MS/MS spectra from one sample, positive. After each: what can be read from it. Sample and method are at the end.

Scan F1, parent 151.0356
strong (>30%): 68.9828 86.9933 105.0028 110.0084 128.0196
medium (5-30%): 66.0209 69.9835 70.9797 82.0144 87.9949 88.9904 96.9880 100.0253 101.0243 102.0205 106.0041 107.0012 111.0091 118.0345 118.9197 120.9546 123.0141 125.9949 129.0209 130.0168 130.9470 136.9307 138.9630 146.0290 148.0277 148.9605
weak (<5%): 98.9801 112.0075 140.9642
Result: Probably not a sample metabolite as such: magnesium adduct ion, MgC5H7N2O2+. (p = 0.53). Eluted at 13 s.

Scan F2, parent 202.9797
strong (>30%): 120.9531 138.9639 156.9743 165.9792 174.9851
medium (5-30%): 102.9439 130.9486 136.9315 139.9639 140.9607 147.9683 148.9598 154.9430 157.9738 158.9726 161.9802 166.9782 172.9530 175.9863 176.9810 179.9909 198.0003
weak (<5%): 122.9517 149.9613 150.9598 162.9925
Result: Likely inorganic or metal-containing ion. (p = 0.80). Eluted at 15 s.

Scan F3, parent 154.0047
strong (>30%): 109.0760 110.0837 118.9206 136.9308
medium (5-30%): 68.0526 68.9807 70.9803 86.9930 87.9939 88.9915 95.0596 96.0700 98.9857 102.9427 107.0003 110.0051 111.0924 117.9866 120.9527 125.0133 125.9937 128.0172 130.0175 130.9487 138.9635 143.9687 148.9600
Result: Formula: undetermined. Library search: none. Eluted at 15 s.

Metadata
Sample origin: Ceratotherium simum simum
MS platform: maXis
Preparation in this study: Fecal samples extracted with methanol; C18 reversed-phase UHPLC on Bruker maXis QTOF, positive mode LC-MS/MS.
Material: feces
Method: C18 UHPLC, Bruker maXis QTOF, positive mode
Extract: methanol
Study: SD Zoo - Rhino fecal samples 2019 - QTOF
Tags: rhino, transition, fecal metabolome
